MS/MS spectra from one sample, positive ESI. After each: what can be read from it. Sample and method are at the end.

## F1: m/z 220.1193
82.0655 ... 7 "C5H8N+ (loss of C5H6N4O)" | 84.0446 ... 17 "C4H6NO+ (loss of C6H8N4)" | 85.0650 ... 6 "C5H9O+ (loss of C5H5N5)" | 90.0551 ... 12 | 103.0391 ... 5 | 104.0424 ... 5 | 110.0602 ... 9 "C6H8NO+ (loss of C4H6N4)" | 128.0708 ... 21 | 136.0620 ... 100 "C5H6N5+ (loss of C5H8O)" | 156.0658 ... 27 |
160.0327 ... 9 | 174.0766 ... 32 | 202.1079 ... 6 | 220.1192 ... 45 "C10H14N5O+ (precursor)"
ID: [M+H]+ of C10H13N5O; a weak lead is Zeatin, CC(=CCNc1nc[nH]c2ncnc1-2)CO or something close to it. RT 6.2 min.
Chance of each structure for C10H13N5O [M+H]+: Zeatin, CC(=CCNc1nc[nH]c2ncnc1-2)CO 14%; CC(C)CC(=O)Nc1ncnc2[nH]cnc12 (in silico) 3%; other 83%

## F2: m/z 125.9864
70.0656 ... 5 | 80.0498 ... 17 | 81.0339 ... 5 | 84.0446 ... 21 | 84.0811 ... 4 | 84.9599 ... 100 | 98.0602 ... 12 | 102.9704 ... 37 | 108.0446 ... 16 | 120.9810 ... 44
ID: Reads as calcium adduct ion (CaC3H4NO2+). RT 6.1 min.

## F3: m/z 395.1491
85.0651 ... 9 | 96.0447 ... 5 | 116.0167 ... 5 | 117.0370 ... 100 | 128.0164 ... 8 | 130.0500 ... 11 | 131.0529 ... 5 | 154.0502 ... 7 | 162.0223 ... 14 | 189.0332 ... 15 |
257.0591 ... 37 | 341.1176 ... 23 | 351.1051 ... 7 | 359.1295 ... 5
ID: Neutral losses: 3 H2O to 341.1176. Fragments with one fitting formula: 154.0502 C7H8NO3+, 130.0500 C5H8NO3+, 85.0651 C5H9O+. RT 6.2 min.

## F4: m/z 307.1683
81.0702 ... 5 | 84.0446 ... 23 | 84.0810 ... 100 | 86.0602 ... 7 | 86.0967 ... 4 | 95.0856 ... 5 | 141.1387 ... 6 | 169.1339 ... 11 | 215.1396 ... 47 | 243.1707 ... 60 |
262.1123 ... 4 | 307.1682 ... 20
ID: Formula candidates: C13H27N2O4S+, score 0.75. If right, neutral C13H26N2O4S, [M+H]+. Under C13H27N2O4S+: fragment formulas: 262.1123 C11H20NO4S+, 243.1707 C12H23N2O3+, 215.1396 C10H19N2O3+, 169.1339 C9H17N2O+, 141.1387 C8H17N2+, 95.0856 C7H11+, 86.0967 C5H12N+, 86.0602 C4H8NO+, 84.0810 C5H10N+, 84.0446 C4H6NO+, 81.0702 C6H9+. RT 6.3 min.

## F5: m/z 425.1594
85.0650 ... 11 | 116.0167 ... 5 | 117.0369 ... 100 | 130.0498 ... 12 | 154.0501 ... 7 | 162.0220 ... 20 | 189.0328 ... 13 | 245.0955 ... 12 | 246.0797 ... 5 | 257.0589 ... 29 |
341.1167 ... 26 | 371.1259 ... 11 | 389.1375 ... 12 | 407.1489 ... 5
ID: Neutral losses: 2 H2O to 389.1375, C6H12O6 to 245.0955. Fragments with one fitting formula: 154.0501 C7H8NO3+, 130.0498 C5H8NO3+, 85.0650 C5H9O+. RT 6.2 min.

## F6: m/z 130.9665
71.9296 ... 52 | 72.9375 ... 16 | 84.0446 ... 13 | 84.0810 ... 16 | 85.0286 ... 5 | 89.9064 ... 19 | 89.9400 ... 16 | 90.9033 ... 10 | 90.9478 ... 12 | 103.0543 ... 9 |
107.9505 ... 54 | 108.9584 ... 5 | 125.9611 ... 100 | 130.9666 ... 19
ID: Reads as inorganic or metal-containing ion. RT 6.2 min.

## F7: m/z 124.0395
78.0342 ... 1 "C5H4N+ (loss of CH2O2)" | 79.0546 ... 1 | 80.0498 ... 7 "C5H6N+ (loss of CO2)" | 81.0577 ... 1 | 81.0701 ... 1 | 82.0655 ... 1 | 96.0445 ... 11 "C5H6NO+ (loss of CO)" | 96.0808 ... 3 | 106.0653 ... 1 | 112.0396 ... 3 |
124.0395 ... 100 "C6H6NO2+ (precursor)"
ID: Ion C6H6NO2+, likely [M+H]+ of C6H5NO2; structure open. RT 6.2 min.

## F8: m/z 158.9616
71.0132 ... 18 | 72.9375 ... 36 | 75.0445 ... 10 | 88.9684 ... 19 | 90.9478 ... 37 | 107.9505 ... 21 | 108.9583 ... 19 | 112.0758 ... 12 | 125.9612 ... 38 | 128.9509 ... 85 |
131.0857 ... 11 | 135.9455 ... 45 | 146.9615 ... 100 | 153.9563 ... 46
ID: Reads as inorganic or metal-containing ion. RT 6.2 min.

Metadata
Species named by the depositors: Solanum lycopersicum
Mass spectrometer: Q Exactive
Study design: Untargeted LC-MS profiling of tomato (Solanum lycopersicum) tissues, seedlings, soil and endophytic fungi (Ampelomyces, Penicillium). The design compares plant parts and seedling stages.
Extract: methanol-water (1:1)
Method: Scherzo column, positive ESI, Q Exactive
Material: soil
Title: Tomato Endophyte Positive Mode
